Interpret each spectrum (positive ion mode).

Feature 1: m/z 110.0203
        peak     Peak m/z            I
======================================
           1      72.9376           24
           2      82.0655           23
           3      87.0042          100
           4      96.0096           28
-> Reads as magnesium adduct ion (MgC2H4N3O+). A better scan would help confirm this. RT = 60 s Energy setting: 57.

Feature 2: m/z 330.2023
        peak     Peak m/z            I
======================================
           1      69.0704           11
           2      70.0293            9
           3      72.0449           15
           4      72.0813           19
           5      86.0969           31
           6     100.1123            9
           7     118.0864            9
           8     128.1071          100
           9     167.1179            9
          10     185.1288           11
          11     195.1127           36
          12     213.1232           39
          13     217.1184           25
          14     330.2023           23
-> Likely formula C15H27N3O5 ([M+H]+, ion C15H28N3O5+). RT = 61 s Energy setting: 57.
Peaks:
330.2023 C15H28N3O5+ precursor
217.1184 C9H17N2O4+
213.1232 C10H17N2O3+
195.1127 C10H15N2O2+
185.1288 C9H17N2O2+
167.1179 C9H15N2O+
128.1071 C7H14NO+
118.0864 C5H12NO2+
100.1123 C6H14N+
86.0969 C5H12N+
72.0813 C4H10N+
72.0449 C3H6NO+
70.0293 C3H4NO+
69.0704 C5H9+

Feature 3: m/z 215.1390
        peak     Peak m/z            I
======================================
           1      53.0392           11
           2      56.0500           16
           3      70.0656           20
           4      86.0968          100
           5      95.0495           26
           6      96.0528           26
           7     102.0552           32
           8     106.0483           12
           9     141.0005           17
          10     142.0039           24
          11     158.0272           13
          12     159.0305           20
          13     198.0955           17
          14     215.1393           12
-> Likely formula C10H18N2O3 ([M+H]+, ion C10H19N2O3+). RT = 61 s Energy setting: 57.
Peaks:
215.1393 C10H19N2O3+ precursor
102.0552 C4H8NO2+
95.0495 C6H7O+
86.0968 C5H12N+
70.0656 C4H8N+
56.0500 C3H6N+
53.0392 C4H5+

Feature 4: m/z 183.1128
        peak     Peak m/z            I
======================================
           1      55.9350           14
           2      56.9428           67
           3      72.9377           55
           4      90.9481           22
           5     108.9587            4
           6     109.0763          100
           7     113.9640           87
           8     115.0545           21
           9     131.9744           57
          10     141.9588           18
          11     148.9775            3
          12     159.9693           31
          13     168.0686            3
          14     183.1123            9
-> Reads as inorganic or metal-containing ion. The spectrum may be mixed. RT = 62 s Energy setting: 57.

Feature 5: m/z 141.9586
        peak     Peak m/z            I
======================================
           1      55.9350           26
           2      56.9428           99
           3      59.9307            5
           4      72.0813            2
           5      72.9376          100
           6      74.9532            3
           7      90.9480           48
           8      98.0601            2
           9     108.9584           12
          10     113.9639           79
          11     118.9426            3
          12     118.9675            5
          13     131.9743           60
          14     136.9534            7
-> Reads as inorganic or metal-containing ion. RT = 62 s Energy setting: 57.

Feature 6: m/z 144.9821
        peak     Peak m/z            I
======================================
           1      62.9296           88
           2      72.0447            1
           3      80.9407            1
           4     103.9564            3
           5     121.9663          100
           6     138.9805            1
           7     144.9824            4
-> Reads as inorganic or metal-containing ion. RT = 63 s Energy setting: 57.

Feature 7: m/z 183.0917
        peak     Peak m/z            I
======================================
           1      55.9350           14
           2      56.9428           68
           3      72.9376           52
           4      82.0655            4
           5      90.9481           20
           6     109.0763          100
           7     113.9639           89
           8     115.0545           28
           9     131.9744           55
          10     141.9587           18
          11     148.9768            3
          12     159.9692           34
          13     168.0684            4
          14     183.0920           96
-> Tentative composition C12H11N2+. Much of the strong signal is not assigned to this ion. The spectrum may be mixed. RT = 63 s Energy setting: 57.

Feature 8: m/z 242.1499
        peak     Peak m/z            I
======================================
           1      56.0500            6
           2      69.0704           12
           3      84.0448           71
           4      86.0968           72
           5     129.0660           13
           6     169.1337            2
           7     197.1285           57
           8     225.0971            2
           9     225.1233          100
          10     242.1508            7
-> Tentatively CC(C)CC1NC(=O)C(CCC(N)=O)NC1=O or a related isomer (C11H19N3O3, [M+H]+). Likely class: Carboxylic acids and derivatives. RT = 63 s Energy setting: 57.
Peaks:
242.1508 C11H20N3O3+ precursor
225.1233 C11H17N2O3+ (NH3 lost)
197.1285 C10H17N2O2+ (CH3NO lost)
129.0660 C5H9N2O2+
86.0968 C5H12N+
84.0448 C4H6NO+
69.0704 C5H9+
56.0500 C3H6N+
Candidates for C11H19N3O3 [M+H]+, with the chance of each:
63% CC(C)CC1NC(=O)C(CCC(N)=O)NC1=O
3% 3-(5-butan-2-yl-3,6-dioxopiperazin-2-yl)propanamide, CCC(C)C1NC(=O)C(CCC(N)=O)NC1=O (in silico)
34% not listed

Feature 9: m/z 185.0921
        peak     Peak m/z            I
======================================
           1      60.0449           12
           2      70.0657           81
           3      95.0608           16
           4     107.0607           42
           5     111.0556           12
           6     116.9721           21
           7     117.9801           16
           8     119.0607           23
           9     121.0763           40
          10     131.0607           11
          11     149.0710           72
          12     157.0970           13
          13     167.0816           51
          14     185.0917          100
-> Tentatively O=C1NC(CO)C(=O)N2CCCC12 or a related isomer (C8H12N2O3, [M+H]+). RT = 63 s Energy setting: 57.
Peaks:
185.0917 C8H13N2O3+ precursor
167.0816 C8H11N2O2+ (H2O lost)
157.0970 C7H13N2O2+ (CO lost)
149.0710 C8H9N2O+ (2 H2O lost)
131.0607 C8H7N2+ (3 H2O lost)
121.0763 C7H9N2+ (CH2O2 + H2O lost)
119.0607 C7H7N2+ (CH6O3 lost)
111.0556 C5H7N2O+ (C3H6O2 lost)
107.0607 C6H7N2+ (C2H6O3 lost)
95.0608 C5H7N2+ (C3H6O3 lost)
70.0657 C4H8N+
60.0449 C2H6NO+
Candidates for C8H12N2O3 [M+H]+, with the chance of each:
58% O=C1NC(CO)C(=O)N2CCCC12
4% O=C1C(CO)NC(=O)N2CCCC12
38% not listed

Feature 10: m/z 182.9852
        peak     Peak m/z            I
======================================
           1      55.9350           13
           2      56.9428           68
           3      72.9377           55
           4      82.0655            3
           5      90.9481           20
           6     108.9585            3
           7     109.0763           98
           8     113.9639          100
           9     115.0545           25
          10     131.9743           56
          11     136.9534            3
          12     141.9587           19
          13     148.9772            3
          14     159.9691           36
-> Reads as inorganic or metal-containing ion. RT = 64 s Energy setting: 57.

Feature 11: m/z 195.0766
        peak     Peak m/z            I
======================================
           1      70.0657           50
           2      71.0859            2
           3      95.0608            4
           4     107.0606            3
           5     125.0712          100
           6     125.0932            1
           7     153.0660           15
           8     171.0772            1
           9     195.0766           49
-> Tentatively O=C(O)CC1NC(=O)C2CCCN2C1=O or a related isomer (C9H12N2O4, [M+H-H2O]+). The spectrum may be mixed. RT = 65 s Energy setting: 57.
Peaks:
195.0766 C9H11N2O3+ precursor
153.0660 C7H9N2O2+ (C2H2O lost)
125.0712 C6H9N2O+ (C3H2O2 lost)
70.0657 C4H8N+
Candidates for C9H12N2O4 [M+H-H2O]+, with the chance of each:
61% O=C(O)CC1NC(=O)C2CCCN2C1=O
39% not listed

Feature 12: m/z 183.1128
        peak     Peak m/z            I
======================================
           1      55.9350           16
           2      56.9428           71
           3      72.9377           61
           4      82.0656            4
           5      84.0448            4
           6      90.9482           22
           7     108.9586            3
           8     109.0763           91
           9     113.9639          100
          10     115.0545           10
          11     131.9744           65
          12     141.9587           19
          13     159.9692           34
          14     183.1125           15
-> The ion is C9H15N2O2+. May be an in-source fragment. Much of the strong signal is not assigned to this ion. The spectrum may be mixed. RT = 66 s Energy setting: 57.

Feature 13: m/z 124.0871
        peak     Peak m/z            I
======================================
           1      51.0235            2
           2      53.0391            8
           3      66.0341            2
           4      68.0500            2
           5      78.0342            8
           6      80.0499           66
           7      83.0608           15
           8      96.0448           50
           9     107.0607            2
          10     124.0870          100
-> Likely formula C6H9N3 ([M+H]+, ion C6H10N3+). A better scan would help confirm this. The spectrum may be mixed. RT = 66 s Energy setting: 57.
Peaks:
124.0870 C6H10N3+ precursor
83.0608 C4H7N2+ (C2H3N lost)
80.0499 C5H6N+ (CH4N2 lost)
78.0342 C5H4N+ (CH6N2 lost)
53.0391 C4H5+ (C2H5N3 lost)
Candidates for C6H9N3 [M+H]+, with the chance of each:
11% benzene-1,3,5-triamine, Nc1cc(N)cc(N)c1
4% 2,5-dimethylpyrimidin-4-amine, Cc1ncc(C)c(N)n1
4% 2-amino-4,6-dimethylpyrimidine, Cc1cc(C)nc(N)n1
81% not listed

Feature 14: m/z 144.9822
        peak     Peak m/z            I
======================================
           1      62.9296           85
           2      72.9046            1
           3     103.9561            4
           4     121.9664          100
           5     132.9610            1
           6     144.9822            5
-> Reads as inorganic or metal-containing ion. RT = 67 s Energy setting: 57.

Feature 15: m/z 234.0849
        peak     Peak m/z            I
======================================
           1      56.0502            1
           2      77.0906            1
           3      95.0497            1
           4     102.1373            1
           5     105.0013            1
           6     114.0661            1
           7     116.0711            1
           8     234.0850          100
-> Tentative composition C9H13N3NaO3+. Another ion of the same compound would help confirm this. RT = 67 s Energy setting: 57.
Peaks:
234.0850 C9H13N3NaO3+ precursor
116.0711 C5H10NO2+
114.0661 C4H8N3O+
95.0497 C6H7O+
56.0502 C3H6N+

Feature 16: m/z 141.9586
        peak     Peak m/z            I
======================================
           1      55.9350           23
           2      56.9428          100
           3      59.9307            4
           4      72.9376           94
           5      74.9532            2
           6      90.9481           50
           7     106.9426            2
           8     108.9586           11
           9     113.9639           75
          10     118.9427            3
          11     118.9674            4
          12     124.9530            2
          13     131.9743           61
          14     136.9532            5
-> Reads as inorganic or metal-containing ion. RT = 68 s Energy setting: 57.

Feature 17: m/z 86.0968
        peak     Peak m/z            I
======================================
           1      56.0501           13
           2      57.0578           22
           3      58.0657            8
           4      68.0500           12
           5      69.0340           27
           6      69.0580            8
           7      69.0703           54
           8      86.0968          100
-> Likely formula C5H11N ([M+H]+, ion C5H12N+). RT = 68 s Energy setting: 57.
Peaks:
86.0968 C5H12N+ precursor
69.0703 C5H9+ (NH3 lost)
58.0657 C3H8N+ (C2H4 lost)
56.0501 C3H6N+ (C2H6 lost)
Candidates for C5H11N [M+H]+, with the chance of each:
15% pentan-2-imine, CCCC(C)=N
10% Piperidine, C1CCNCC1
75% not listed

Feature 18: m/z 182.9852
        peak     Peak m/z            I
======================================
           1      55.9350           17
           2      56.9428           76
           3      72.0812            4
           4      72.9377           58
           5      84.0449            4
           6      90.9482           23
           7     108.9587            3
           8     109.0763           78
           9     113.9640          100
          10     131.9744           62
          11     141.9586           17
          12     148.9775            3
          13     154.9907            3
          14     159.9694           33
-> Reads as inorganic or metal-containing ion. RT = 69 s Energy setting: 57.

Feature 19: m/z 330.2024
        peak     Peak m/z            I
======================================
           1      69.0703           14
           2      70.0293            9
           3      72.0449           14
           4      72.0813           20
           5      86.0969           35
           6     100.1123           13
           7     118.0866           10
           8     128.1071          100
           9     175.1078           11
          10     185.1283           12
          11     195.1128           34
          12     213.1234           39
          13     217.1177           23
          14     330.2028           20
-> Likely formula C15H27N3O5 ([M+H]+, ion C15H28N3O5+). Likely class: Carboxylic acids and derivatives. RT = 70 s Energy setting: 57.
Peaks:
330.2028 C15H28N3O5+ precursor
213.1234 C10H17N2O3+
195.1128 C10H15N2O2+
185.1283 C9H17N2O2+
175.1078 C7H15N2O3+
128.1071 C7H14NO+
118.0866 C5H12NO2+
100.1123 C6H14N+
86.0969 C5H12N+
72.0813 C4H10N+
72.0449 C3H6NO+
70.0293 C3H4NO+
69.0703 C5H9+

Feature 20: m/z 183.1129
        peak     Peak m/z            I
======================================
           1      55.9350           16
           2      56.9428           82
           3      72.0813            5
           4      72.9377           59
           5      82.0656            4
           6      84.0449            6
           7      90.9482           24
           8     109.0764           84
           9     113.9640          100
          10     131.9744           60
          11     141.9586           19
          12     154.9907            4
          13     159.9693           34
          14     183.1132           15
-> The ion is C9H15N2O2+. May be an in-source fragment. Much of the strong signal is not assigned to this ion. The spectrum may be mixed. RT = 70 s Energy setting: 57.

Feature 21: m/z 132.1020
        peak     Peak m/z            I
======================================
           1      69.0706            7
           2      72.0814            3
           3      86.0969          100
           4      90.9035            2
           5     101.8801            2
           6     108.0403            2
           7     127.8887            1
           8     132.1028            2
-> Tentatively Leucine, CC(C)CC(N)C(=O)O or a related isomer (C6H13NO2, [M+H]+). RT = 71 s Energy setting: 57.
Peaks:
132.1028 C6H14NO2+ precursor
86.0969 C5H12N+ (CH2O2 lost)
69.0706 C5H9+ (CH5NO2 lost)
Candidates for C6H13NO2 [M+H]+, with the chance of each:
27% Leucine, CC(C)CC(N)C(=O)O
9% Isoleucine, CCC(C)C(N)C(=O)O
64% not listed

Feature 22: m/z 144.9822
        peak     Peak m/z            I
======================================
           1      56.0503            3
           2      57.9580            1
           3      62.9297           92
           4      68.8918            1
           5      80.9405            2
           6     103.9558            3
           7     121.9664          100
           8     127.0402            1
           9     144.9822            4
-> Reads as inorganic or metal-containing ion. RT = 72 s Energy setting: 57.

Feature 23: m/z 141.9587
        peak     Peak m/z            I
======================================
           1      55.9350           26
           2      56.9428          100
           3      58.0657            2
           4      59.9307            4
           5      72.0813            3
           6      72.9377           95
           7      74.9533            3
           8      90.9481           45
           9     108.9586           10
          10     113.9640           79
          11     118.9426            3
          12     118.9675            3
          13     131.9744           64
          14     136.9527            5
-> Reads as inorganic or metal-containing ion. RT = 72 s Energy setting: 57.

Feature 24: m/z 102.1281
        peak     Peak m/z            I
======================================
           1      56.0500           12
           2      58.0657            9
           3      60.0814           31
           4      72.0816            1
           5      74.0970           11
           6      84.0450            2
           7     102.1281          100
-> The ion is C6H16N+. A better scan would help confirm this. RT = 72 s Energy setting: 57.
Peaks:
102.1281 C6H16N+ precursor
74.0970 C4H12N+ (C2H4 lost)
72.0816 C4H10N+ (C2H6 lost)
60.0814 C3H10N+ (C3H6 lost)
58.0657 C3H8N+ (C3H8 lost)

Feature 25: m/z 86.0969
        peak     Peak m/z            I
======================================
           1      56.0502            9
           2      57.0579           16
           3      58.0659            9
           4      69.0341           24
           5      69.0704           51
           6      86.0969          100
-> Likely formula C5H11N ([M+H]+, ion C5H12N+). RT = 73 s Energy setting: 57.
Peaks:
86.0969 C5H12N+ precursor
69.0704 C5H9+ (NH3 lost)
58.0659 C3H8N+ (C2H4 lost)
56.0502 C3H6N+ (C2H6 lost)
Candidates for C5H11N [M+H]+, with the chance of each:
39% Piperidine, C1CCNCC1
10% 3-methylbutan-1-imine, CC(C)CC=N
4% 2-methylbutan-1-imine, CCC(C)C=N
47% not listed

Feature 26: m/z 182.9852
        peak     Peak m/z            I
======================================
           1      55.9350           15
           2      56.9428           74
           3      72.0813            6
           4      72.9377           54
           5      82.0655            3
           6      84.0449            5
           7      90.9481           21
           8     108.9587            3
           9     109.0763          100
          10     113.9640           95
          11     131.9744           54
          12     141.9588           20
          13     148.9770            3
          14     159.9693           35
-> Reads as inorganic or metal-containing ion. RT = 73 s Energy setting: 57.

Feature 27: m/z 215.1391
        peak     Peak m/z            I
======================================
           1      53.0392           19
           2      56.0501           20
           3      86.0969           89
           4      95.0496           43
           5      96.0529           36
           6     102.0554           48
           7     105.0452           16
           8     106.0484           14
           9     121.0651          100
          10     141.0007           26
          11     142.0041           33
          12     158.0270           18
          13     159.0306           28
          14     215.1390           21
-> Tentative composition C10H19N2O3+. A better scan would help confirm this. The spectrum may be mixed. RT = 73 s Energy setting: 57.
Peaks:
215.1390 C10H19N2O3+ precursor
121.0651 C8H9O+ (C2H10N2O2 lost)
105.0452 C6H5N2+
102.0554 C4H8NO2+
95.0496 C6H7O+
86.0969 C5H12N+
56.0501 C3H6N+
53.0392 C4H5+

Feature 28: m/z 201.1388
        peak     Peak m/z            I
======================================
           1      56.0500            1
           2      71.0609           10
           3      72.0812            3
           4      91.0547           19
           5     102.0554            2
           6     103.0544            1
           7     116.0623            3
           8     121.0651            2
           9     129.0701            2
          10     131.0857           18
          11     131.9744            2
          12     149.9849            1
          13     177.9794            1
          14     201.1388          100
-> [M+H]+ of C13H16N2, probably tetrahydrozoline, c1ccc2c(c1)CCCC2C1=NCCN1. RT = 74 s Energy setting: 57.
Peaks:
201.1388 C13H17N2+ precursor
131.0857 C10H11+ (*C1CCCc2ccccc21)
129.0701 C10H9+ (C3H8N2 lost)
116.0623 C9H8+•
103.0544 C8H7+ (C5H10N2 lost)
91.0547 C7H7+ benzyl/tropylium
72.0812 C4H10N+
71.0609 C3H7N2+
56.0500 C3H6N+
Candidates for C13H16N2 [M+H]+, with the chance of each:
79% tetrahydrozoline, c1ccc2c(c1)CCCC2C1=NCCN1
14% c1ccc2c(c1)CCC(C1=NCCN1)C2
7% not listed

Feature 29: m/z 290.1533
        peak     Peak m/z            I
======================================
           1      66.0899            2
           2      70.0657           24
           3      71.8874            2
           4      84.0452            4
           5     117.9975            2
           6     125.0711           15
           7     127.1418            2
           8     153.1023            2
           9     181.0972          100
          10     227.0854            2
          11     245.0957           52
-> Tentative composition C12H24N3O3S+. RT = 75 s Energy setting: 57.
Peaks:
245.0957 C10H17N2O3S+ (C2H7N lost)
181.0972 C9H13N2O2+
125.0711 C6H9N2O+
84.0452 C4H6NO+
70.0657 C4H8N+

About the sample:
Mass spectrometer: Thermo Q Exactive HF hybrid Orbitrap
Treatment: Tetrahydrozolinehydrochloride
Medium: Brain Heart Infusion
Material: bacterial growth medium
Run type: medium control
Dose: 20 µM
Run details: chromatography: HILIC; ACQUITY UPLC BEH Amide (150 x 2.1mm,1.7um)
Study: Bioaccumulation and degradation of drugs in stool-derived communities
